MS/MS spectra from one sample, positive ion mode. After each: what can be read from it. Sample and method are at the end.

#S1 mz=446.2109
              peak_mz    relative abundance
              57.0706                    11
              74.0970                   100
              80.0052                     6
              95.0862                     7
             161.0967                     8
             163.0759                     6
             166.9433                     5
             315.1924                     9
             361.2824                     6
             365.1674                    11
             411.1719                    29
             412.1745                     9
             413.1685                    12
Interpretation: Low-mass fragments fit 95.0862 C7H11+, 74.0970 C4H12N+. No formula scored well. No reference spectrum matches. tR 6.0 min.

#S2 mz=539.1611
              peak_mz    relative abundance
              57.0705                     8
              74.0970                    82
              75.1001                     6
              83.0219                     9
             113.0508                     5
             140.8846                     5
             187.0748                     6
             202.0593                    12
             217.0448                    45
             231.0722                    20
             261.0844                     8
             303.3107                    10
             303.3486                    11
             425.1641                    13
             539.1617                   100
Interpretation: Low-mass fragments fit 74.0970 C4H12N+, 57.0705 C4H9+. No formula scored well. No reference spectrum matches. tR 6.1 min.

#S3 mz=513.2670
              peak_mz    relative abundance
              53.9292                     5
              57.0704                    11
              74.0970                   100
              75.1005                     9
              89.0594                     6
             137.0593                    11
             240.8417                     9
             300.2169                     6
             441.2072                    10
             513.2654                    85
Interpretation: Low-mass fragments fit 74.0970 C4H12N+, 57.0704 C4H9+. No formula scored well. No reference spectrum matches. tR 6.2 min.

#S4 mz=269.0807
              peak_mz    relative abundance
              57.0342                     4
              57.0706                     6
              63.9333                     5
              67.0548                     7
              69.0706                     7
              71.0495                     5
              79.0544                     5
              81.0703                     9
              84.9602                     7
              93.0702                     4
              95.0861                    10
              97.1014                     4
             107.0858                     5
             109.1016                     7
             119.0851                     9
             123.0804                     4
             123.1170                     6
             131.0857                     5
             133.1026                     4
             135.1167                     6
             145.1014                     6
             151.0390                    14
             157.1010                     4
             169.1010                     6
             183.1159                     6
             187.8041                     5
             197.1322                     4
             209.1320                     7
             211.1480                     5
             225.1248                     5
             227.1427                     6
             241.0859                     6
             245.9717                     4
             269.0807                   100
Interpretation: Best ion formula, uncertain: C16H13O4+. tR 6.3 min.

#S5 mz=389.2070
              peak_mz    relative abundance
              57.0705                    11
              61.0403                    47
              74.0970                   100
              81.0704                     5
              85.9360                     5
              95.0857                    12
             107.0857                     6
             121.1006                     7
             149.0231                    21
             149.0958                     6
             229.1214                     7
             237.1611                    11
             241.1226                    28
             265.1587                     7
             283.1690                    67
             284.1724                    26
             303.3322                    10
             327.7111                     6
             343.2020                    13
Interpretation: Best ion formula, uncertain: C21H29N2O5+. Estimated probability 0.66. tR 6.4 min.
Peaks:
343.2020 C20H27N2O3+ (CH2O2 lost)
283.1690 C19H23O2+
265.1587 C19H21O+
241.1226 C16H17O2+
237.1611 C13H21N2O2+
149.0958 C10H13O+
149.0231 C8H5O3+
121.1006 C9H13+
107.0857 C8H11+
95.0857 C7H11+
81.0704 C6H9+
74.0970 C4H12N+
57.0705 C4H9+

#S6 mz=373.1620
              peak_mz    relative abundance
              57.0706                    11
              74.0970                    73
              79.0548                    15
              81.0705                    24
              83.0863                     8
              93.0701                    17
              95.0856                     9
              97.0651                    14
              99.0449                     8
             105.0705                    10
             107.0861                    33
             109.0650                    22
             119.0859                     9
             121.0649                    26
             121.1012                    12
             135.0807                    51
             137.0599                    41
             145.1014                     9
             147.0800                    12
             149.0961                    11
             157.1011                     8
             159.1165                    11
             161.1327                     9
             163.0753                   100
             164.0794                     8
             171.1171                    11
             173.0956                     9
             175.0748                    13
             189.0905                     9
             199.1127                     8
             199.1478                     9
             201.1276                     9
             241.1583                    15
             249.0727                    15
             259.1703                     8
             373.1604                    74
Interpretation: Low-mass fragments fit 171.1171 C13H15+, 161.1327 C12H17+, 149.0961 C10H13O+, 145.1014 C11H13+, 135.0807 C9H11O+, 121.1012 C9H13+, 121.0649 C8H9O+, 119.0859 C9H11+, 109.0650 C7H9O+, 107.0861 C8H11+, 105.0705 C8H9+, 97.0651 C6H9O+, 95.0856 C7H11+, 93.0701 C7H9+, 81.0705 C6H9+, 79.0548 C6H7+, 74.0970 C4H12N+. No formula scored well. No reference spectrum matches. tR 6.4 min.

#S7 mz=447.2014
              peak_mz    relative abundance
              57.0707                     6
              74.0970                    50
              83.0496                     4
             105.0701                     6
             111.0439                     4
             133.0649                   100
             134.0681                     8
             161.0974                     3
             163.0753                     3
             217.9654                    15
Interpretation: Best ion formula, uncertain: C24H31O8+. Estimated probability 0.52. tR 6.4 min.
Peaks:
133.0649 C9H9O+
105.0701 C8H9+
57.0707 C4H9+

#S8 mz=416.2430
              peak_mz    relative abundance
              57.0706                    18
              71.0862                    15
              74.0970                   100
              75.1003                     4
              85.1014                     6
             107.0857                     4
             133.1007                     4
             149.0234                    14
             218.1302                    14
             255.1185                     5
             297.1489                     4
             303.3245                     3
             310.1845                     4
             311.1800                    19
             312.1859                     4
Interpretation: Best ion formula, uncertain: C24H34NO5+. Another ion of the same compound would help confirm this. Estimated probability 0.84. tR 6.4 min.
Peaks:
297.1489 C19H21O3+
218.1302 C14H18O2+•
149.0234 C8H5O3+
85.1014 C6H13+
71.0862 C5H11+
57.0706 C4H9+

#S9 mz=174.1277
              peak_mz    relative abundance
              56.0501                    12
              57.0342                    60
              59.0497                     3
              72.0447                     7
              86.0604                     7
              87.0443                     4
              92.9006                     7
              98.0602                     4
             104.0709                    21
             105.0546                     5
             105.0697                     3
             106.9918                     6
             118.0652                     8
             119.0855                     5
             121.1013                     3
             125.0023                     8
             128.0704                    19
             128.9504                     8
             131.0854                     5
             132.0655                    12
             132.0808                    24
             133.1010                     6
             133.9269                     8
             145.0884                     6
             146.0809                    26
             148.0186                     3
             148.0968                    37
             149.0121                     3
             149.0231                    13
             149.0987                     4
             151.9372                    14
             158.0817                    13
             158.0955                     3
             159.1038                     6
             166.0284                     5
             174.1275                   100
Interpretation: Best ion formula, uncertain: C12H16N+. Much of the strong signal is not assigned to this ion. tR 6.5 min.

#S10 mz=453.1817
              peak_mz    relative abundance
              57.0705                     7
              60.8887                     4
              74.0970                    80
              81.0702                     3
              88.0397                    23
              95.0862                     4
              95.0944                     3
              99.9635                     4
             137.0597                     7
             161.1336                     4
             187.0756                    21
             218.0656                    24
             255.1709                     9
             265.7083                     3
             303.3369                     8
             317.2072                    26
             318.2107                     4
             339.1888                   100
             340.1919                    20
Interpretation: Low-mass fragments fit 88.0397 C3H6NO2+, 74.0970 C4H12N+. Ranked ion formulas (unconfirmed): C16H29N4O11+, score 0.11. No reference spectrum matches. tR 6.6 min.

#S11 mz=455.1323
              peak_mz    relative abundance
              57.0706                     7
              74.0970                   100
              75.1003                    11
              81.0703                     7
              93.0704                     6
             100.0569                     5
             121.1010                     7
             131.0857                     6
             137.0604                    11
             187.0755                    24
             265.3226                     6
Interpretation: Ranked ion formulas (unconfirmed): C16H27N2O11S+, score 0.69. Assuming C16H27N2O11S+: assigned ions: 187.0755 C12H11O2+, 137.0604 C8H9O2+, 131.0857 C10H11+, 121.1010 C9H13+, 93.0704 C7H9+, 81.0703 C6H9+, 74.0970 C4H12N+, 57.0706 C4H9+. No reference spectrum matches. tR 6.6 min.

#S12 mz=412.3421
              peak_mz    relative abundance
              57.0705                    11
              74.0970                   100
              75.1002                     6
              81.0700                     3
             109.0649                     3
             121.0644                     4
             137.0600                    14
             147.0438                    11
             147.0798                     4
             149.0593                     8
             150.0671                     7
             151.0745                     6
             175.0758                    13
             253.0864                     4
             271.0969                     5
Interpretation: Composition C24H46NO4+; not identified further. A better scan would help confirm this. Estimated probability 0.94. tR 6.6 min.
Peaks:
175.0758 C11H11O2+
149.0593 C9H9O2+
147.0438 C9H7O2+
137.0600 C8H9O2+
57.0705 C4H9+

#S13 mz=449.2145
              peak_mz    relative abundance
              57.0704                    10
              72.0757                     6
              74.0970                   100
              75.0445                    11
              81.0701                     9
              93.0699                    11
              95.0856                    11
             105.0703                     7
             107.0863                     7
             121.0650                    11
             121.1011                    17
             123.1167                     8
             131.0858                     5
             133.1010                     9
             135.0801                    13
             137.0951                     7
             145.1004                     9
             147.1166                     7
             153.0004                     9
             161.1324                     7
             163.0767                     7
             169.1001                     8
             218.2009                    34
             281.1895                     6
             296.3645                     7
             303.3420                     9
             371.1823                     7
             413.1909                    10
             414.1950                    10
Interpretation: Low-mass fragments fit 131.0858 C10H11+, 123.1167 C9H15+, 121.1011 C9H13+, 121.0650 C8H9O+, 107.0863 C8H11+, 105.0703 C8H9+, 95.0856 C7H11+, 93.0699 C7H9+, 81.0701 C6H9+, 75.0445 C3H7O2+, 74.0970 C4H12N+, 57.0704 C4H9+. No formula scored well. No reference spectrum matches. tR 6.6 min.

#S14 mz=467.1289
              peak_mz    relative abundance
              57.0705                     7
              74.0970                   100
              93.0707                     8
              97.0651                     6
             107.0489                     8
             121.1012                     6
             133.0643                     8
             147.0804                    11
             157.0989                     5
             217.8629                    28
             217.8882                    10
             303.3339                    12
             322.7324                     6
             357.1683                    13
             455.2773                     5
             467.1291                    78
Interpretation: Low-mass fragments fit 147.0804 C10H11O+, 121.1012 C9H13+, 97.0651 C6H9O+, 74.0970 C4H12N+, 57.0705 C4H9+. No formula scored well. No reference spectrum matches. tR 6.6 min.

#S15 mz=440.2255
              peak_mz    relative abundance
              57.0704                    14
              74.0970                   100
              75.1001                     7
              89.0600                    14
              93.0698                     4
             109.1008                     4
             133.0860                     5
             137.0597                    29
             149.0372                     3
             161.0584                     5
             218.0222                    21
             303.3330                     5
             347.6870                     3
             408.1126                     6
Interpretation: Low-mass fragments fit 89.0600 C4H9O2+, 74.0970 C4H12N+, 57.0704 C4H9+. No formula scored well. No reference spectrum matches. tR 6.6 min.

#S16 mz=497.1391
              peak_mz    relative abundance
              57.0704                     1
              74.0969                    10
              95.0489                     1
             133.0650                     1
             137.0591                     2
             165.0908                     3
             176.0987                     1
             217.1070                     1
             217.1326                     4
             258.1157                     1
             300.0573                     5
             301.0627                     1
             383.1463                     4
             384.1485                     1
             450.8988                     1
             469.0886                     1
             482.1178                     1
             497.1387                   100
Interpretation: Low-mass fragments fit 95.0489 C6H7O+, 74.0969 C4H12N+, 57.0704 C4H9+. No formula scored well. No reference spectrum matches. tR 6.7 min.

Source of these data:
Source given for the study: environmental samples
Acquired on: Q Exactive HF
Preparation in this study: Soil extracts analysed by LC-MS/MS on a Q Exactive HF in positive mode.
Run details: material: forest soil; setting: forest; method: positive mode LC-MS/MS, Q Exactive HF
Data set: Tuebingen Forest Soil Meta-Metabolome
Accession: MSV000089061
